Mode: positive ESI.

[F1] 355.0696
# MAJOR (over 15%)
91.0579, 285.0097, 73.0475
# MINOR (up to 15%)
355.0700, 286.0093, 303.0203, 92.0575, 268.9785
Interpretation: Reads as siloxane background ion. RT = 0.1 min

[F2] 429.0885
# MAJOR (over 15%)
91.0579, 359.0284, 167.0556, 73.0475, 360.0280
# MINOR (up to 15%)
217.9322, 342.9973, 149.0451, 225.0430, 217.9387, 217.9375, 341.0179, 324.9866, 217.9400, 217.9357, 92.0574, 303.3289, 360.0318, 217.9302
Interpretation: Reads as siloxane background ion. RT = 0.1 min

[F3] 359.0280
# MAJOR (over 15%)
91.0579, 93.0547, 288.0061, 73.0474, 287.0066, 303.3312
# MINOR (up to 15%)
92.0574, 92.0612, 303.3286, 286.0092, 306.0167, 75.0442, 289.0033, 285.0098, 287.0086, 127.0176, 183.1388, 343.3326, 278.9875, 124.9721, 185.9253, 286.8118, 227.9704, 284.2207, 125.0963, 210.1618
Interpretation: Low-mass fragments fit 93.0547 C3H9O3+, 75.0442 C3H7O2+. RT = 0.2 min

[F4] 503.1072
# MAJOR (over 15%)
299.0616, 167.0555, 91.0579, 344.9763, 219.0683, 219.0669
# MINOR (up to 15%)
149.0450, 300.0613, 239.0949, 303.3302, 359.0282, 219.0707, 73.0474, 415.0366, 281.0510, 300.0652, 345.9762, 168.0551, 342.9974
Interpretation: Reads as siloxane background ion. RT = 0.2 min

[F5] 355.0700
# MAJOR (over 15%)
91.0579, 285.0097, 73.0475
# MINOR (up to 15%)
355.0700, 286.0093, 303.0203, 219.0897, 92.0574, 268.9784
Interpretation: Reads as siloxane background ion. RT = 1.1 min

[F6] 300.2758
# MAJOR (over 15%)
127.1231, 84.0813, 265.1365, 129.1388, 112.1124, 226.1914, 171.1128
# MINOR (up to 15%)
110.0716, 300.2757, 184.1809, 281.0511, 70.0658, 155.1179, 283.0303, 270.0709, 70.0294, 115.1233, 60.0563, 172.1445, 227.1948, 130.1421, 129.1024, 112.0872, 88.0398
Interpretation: Low-mass fragments fit 129.1388 C7H17N2+, 127.1231 C7H15N2+, 84.0813 C5H10N+, 70.0658 C4H8N+. Commonly read as 84.0813 (lysine or pipecolate immonium), though other structures fit. RT = 1.3 min

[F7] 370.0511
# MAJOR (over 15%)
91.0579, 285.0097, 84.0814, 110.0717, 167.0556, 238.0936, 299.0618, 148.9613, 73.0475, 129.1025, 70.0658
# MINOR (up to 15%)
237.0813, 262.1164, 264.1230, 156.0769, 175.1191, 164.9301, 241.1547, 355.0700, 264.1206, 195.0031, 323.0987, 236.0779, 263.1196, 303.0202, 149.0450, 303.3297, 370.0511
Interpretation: Ion formula C11H18KNNaO9+; adduct and structure open. Another ion of the same compound would help confirm this. Some main peaks are unassigned, so the spectrum may be mixed. RT = 1.5 min

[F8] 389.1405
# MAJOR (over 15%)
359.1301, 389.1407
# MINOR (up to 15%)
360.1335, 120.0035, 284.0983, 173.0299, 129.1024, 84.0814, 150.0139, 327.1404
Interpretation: Mass differences fit CH2O to 359.1301. Low-mass fragments fit 129.1024 C6H13N2O+, 84.0814 C5H10N+. RT = 1.5 min

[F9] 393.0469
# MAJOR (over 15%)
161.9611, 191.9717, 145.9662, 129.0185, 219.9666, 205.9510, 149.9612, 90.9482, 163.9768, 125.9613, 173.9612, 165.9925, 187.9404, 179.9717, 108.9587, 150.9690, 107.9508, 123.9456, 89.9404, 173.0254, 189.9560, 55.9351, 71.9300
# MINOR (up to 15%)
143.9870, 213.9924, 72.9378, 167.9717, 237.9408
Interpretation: Reads as inorganic or metal-containing ion. RT = 1.7 min

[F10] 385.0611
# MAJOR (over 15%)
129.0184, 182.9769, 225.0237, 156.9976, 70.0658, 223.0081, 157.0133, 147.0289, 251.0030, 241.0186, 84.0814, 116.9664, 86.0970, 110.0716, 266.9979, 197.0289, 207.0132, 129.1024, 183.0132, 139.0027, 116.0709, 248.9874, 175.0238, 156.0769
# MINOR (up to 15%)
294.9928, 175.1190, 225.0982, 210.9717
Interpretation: Mass differences fit C6H10O5 to 223.0081. Low-mass fragments fit 156.0769 C6H10N3O2+, 129.1024 C6H13N2O+, 129.0184 C5H5O4+, 116.0709 C5H10NO2+, 110.0716 C5H8N3+, 86.0970 C5H12N+, 84.0814 C5H10N+, 70.0658 C4H8N+. Commonly read as 110.0716 (histidine immonium), 86.0970 (leucine or isoleucine immonium), 84.0814 (lysine or pipecolate immonium), though other structures fit. RT = 1.7 min

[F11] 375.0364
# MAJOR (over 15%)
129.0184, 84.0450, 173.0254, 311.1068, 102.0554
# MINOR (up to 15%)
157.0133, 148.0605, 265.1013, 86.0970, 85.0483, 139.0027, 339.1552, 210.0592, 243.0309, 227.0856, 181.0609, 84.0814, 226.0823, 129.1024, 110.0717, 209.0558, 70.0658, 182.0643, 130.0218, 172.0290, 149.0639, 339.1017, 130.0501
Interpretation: Low-mass fragments fit 129.1024 C6H13N2O+, 129.0184 C5H5O4+, 110.0717 C5H8N3+, 102.0554 C4H8NO2+, 86.0970 C5H12N+, 84.0814 C5H10N+, 84.0450 C4H6NO+, 70.0658 C4H8N+. Commonly read as 84.0450 (glutamate or glutamine fragment), though other structures fit. RT = 1.8 min

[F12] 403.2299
# MAJOR (over 15%)
175.1191 [C6H15N4O2+], 403.2300 [C16H31N6O6+ (precursor)], 86.0970 [C5H12N+], 273.1194
# MINOR (up to 15%)
158.0925 [C6H12N3O2+], 116.0709 [C5H10NO2+], 70.0658 [C4H8N+], 60.0563, 158.0562 [C5H8N3O3+], 229.1184 [C10H17N2O4+], 290.1459, 176.1224, 112.0873 [C5H10N3+], 201.1235, 115.0869, 130.0977
Interpretation: Tentatively Asp-Ile-Arg, CCC(C)C(NC(=O)C(N)CC(=O)O)C(=O)NC(CCCN=C(N)N)C(=O)O or a related isomer (C16H30N6O6, [M+H]+). Class: Polypeptides. RT = 1.8 min

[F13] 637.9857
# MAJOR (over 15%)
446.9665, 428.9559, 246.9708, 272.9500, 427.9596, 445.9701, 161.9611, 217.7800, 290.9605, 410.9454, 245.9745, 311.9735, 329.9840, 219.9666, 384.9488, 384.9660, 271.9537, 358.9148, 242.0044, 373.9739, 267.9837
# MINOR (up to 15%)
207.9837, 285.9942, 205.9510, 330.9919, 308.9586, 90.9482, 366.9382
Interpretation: Reads as inorganic or metal-containing ion. RT = 1.8 min

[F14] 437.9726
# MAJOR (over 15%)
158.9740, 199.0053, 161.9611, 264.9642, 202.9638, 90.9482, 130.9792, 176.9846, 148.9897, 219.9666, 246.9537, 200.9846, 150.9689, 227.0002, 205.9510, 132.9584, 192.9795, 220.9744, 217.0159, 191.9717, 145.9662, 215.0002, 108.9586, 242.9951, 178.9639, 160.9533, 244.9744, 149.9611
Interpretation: Reads as inorganic or metal-containing ion. RT = 1.8 min

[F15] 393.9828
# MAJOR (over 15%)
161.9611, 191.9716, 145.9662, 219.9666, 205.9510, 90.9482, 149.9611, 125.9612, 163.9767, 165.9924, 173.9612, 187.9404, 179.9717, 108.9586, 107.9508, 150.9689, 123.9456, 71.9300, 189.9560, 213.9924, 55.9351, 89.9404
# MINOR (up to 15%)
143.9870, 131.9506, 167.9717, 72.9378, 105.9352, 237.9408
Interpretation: Reads as inorganic or metal-containing ion. RT = 1.8 min

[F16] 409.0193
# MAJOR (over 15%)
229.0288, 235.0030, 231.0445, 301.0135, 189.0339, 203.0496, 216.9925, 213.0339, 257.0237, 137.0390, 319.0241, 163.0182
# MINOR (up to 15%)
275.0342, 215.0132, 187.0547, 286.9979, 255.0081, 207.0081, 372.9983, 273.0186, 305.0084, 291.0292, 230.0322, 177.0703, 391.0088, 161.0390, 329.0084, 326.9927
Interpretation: Reads as metal adduct ion. RT = 1.9 min

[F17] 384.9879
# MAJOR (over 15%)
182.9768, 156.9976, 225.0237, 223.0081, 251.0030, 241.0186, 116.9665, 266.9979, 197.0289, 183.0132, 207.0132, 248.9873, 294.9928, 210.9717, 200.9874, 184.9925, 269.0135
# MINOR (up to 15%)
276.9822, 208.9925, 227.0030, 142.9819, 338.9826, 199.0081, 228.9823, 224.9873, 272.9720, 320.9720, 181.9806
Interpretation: Mass differences fit CH2O2 to 338.9826. Formula candidates: C14H11O9P2+ (score 0.26, explains 95%). RT = 2.0 min

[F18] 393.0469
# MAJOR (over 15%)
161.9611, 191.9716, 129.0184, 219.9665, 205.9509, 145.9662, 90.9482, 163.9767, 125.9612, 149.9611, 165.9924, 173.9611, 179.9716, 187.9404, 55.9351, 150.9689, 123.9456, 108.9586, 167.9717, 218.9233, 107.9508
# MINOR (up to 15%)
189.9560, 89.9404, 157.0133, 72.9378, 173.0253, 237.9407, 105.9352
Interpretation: Reads as inorganic or metal-containing ion. RT = 2.3 min

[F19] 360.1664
# MAJOR (over 15%)
156.0768 [C6H10N3O2+], 110.0716 [C5H8N3+], 213.0982 [C8H13N4O3+]
# MINOR (up to 15%)
120.0810 [C8H10N+], 195.0877 [C8H11N4O2+], 157.0802, 167.0928 [C7H11N4O+], 360.1665 [C17H22N5O4+ (precursor)], 177.1023, 214.1016
Interpretation: Tentatively NC(Cc1ccccc1)C(=O)NCC(=O)NC(Cc1cnc[nH]1)C(=O)O or a related isomer (C17H21N5O4, [M+H]+). Class: Polypeptides. RT = 2.3 min.
Candidates for C17H21N5O4 [M+H]+, with the chance of each: NC(Cc1ccccc1)C(=O)NCC(=O)NC(Cc1cnc[nH]1)C(=O)O, p=60%; other, p=40%

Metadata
Species: Vipera
Acquired on: Q Exactive HF
Study design: Top-down proteomics of venoms from twelve Turkish viper species. Each venom was analysed native and after reduction with TCEP to characterise venom proteoforms including disulfide-bonded ones.
Preparation in this study: Venom samples analysed native or reduced with TCEP; top-down LC-MS/MS on Q Exactive HF.
Run details: material: venom; treatment: native (not reduced)
Data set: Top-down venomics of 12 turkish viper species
